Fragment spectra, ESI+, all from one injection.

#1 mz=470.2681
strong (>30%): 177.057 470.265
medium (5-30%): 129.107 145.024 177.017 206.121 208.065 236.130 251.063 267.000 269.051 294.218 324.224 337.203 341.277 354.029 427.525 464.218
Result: The ion is C26H36N3O5+. A better scan would help confirm this. tR 2.7 min.

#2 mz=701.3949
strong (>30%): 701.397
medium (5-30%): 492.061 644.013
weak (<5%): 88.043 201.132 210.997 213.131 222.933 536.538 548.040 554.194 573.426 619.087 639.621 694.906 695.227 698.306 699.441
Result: Tentative composition C30H62NaO16+. This ion alone may not settle the call. tR 3.0 min.

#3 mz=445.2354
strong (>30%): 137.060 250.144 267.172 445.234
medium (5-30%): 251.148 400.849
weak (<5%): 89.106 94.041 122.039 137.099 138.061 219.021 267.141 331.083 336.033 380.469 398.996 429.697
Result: Tentatively JBIR-94, COc1cc(CCC(=O)NCCCCNC(=O)CCc2ccc(O)c(OC)c2)ccc1O (C24H32N2O6, [M+H]+). Likely class: Phenols. tR 3.1 min.
Peaks: 445.234 C24H33N2O6+ precursor; 267.172 C14H23N2O3+; 250.144 C14H20NO3+; 137.060 C8H9O2+
Ranked candidates for C24H32N2O6 [M+H]+: JBIR-94, COc1cc(CCC(=O)NCCCCNC(=O)CCc2ccc(O)c(OC)c2)ccc1O 0.50; other 0.50

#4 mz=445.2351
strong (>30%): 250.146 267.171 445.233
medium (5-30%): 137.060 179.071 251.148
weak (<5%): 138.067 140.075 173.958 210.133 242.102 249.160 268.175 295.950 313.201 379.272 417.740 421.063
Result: Tentatively JBIR-94, COc1cc(CCC(=O)NCCCCNC(=O)CCc2ccc(O)c(OC)c2)ccc1O (C24H32N2O6, [M+H]+). Likely class: Phenols. tR 3.1 min.
Peaks: 445.233 C24H33N2O6+ precursor; 313.201 C17H29O5+; 267.171 C14H23N2O3+; 249.160 C14H21N2O2+; 242.102 C11H16NO5+; 210.133 C8H20NO5+; 179.071 C10H11O3+; 137.060 C8H9O2+
Ranked candidates for C24H32N2O6 [M+H]+: JBIR-94, COc1cc(CCC(=O)NCCCCNC(=O)CCc2ccc(O)c(OC)c2)ccc1O 0.63; other 0.37

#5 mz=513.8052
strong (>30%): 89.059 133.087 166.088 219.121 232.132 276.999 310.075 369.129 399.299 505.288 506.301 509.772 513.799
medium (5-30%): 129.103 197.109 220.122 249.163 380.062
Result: Small ions: 166.088 C9H12NO2+, 129.103 C6H13N2O+, 89.059 C4H9O2+. Often a marker: 89.059 (polyethylene glycol unit); isomers are possible. tR 3.3 min.

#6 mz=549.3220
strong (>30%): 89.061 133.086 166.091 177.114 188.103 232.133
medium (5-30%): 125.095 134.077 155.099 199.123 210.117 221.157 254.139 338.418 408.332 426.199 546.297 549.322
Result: Small ions: 89.061 C4H9O2+. Often a marker: 89.061 (polyethylene glycol unit); isomers are possible. tR 3.4 min.

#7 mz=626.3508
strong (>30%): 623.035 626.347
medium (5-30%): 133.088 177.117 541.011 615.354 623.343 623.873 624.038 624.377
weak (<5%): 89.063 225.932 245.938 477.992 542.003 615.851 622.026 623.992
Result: Tentative composition C30H53NNaO11+. This ion alone may not settle the call. Some main peaks are unassigned, so the spectrum may be mixed. tR 3.5 min.

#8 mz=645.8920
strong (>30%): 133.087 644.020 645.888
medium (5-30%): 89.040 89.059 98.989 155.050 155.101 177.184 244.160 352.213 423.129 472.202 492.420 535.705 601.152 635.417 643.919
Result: Small ions: 89.059 C4H9O2+, 89.040 C7H5+. Often a marker: 89.059 (polyethylene glycol unit); isomers are possible. tR 3.5 min.

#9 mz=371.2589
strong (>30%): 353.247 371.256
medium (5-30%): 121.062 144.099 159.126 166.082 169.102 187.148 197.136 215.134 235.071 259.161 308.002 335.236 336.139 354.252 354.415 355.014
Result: The ion is C24H35O3+. tR 3.6 min.

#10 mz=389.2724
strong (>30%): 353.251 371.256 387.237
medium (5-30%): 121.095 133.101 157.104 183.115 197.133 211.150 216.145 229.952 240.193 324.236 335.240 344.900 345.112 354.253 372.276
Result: The ion is C24H37O4+. A better scan would help confirm this. tR 3.6 min.

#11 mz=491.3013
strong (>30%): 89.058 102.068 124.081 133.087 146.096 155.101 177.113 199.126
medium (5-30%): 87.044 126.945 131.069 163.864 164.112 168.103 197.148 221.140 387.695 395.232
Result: Small ions: 168.103 C9H14NO2+, 89.058 C4H9O2+, 87.044 C4H7O2+. Often a marker: 89.058 (polyethylene glycol unit); isomers are possible. tR 3.7 min.

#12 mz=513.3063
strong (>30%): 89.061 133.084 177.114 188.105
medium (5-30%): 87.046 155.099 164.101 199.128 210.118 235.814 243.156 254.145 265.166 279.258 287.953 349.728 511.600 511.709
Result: Small ions: 89.061 C4H9O2+. Often a marker: 89.061 (polyethylene glycol unit); isomers are possible. tR 3.7 min.

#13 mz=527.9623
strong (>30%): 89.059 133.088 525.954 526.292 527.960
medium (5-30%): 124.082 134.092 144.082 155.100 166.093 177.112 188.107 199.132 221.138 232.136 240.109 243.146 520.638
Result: Small ions: 144.082 C10H10N+, 89.059 C4H9O2+. Often a marker: 89.059 (polyethylene glycol unit); isomers are possible. tR 3.7 min.

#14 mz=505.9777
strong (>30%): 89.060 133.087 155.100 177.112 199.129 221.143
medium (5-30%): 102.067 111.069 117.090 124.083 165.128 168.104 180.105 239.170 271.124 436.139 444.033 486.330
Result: Small ions: 165.128 C11H17O+, 89.060 C4H9O2+. Often a marker: 89.060 (polyethylene glycol unit); isomers are possible. tR 3.7 min.

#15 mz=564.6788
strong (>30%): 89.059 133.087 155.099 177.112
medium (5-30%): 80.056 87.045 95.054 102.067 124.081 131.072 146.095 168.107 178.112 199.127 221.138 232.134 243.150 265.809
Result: Small ions: 89.059 C4H9O2+, 87.045 C4H7O2+. Often a marker: 89.059 (polyethylene glycol unit); isomers are possible. tR 3.8 min.

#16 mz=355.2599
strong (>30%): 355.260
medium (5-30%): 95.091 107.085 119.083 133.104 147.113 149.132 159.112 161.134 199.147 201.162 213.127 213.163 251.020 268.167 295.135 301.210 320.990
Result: Small ions: 161.134 C12H17+, 149.132 C11H17+. tR 3.9 min.

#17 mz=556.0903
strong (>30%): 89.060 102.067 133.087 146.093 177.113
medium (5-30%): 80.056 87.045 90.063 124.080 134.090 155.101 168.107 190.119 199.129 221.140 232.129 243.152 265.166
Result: Small ions: 89.060 C4H9O2+, 87.045 C4H7O2+. Often a marker: 89.060 (polyethylene glycol unit); isomers are possible. tR 4.0 min.

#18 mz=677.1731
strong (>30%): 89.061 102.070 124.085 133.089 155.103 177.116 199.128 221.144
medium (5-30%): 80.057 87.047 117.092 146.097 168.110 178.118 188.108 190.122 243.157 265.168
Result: Small ions: 146.097 C10H12N+, 117.092 C6H13O2+. tR 4.1 min.

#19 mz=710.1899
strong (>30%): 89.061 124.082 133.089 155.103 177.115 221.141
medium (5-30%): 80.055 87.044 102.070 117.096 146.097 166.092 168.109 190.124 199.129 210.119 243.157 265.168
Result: Small ions: 146.097 C10H12N+, 89.061 C4H9O2+, 87.044 C4H7O2+. Often a marker: 89.061 (polyethylene glycol unit); isomers are possible. tR 4.2 min.

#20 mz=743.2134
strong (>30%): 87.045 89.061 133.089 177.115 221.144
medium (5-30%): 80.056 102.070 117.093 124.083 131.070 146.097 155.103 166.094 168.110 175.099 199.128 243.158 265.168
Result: Small ions: 146.097 C10H12N+, 87.045 C4H7O2+. tR 4.2 min.

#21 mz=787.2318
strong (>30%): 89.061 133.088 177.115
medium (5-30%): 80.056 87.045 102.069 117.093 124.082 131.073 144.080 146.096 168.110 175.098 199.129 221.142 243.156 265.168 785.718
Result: Small ions: 146.096 C10H12N+, 89.061 C4H9O2+, 87.045 C4H7O2+. Often a marker: 89.061 (polyethylene glycol unit); isomers are possible. tR 4.2 min.

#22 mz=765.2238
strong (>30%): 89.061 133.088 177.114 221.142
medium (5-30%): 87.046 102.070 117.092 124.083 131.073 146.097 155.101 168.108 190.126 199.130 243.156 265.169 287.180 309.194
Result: Small ions: 146.097 C10H12N+, 117.092 C6H13O2+, 89.061 C4H9O2+. Often a marker: 89.061 (polyethylene glycol unit); isomers are possible. tR 4.2 min.

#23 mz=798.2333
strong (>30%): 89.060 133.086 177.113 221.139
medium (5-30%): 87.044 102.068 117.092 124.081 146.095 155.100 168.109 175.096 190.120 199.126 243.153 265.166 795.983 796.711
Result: Small ions: 89.060 C4H9O2+, 87.044 C4H7O2+. Often a marker: 89.060 (polyethylene glycol unit); isomers are possible. tR 4.2 min.

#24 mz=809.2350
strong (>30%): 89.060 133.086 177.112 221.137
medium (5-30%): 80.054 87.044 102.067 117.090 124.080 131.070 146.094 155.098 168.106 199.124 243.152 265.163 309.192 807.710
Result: Small ions: 89.060 C4H9O2+, 87.044 C4H7O2+. Often a marker: 89.060 (polyethylene glycol unit); isomers are possible. tR 4.2 min.

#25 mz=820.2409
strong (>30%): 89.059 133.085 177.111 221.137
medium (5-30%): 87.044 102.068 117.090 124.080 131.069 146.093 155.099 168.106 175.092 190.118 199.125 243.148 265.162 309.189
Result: Small ions: 89.059 C4H9O2+, 87.044 C4H7O2+. Often a marker: 89.059 (polyethylene glycol unit); isomers are possible. tR 4.3 min.

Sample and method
Organism: Homo sapiens
MS platform: impact
Material: feces
Time: day 6
Method: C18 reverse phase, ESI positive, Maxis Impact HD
Clinical group: healthy
Extract: ethanol-water (9:1)
Data set: Malawi Legume Study
Repository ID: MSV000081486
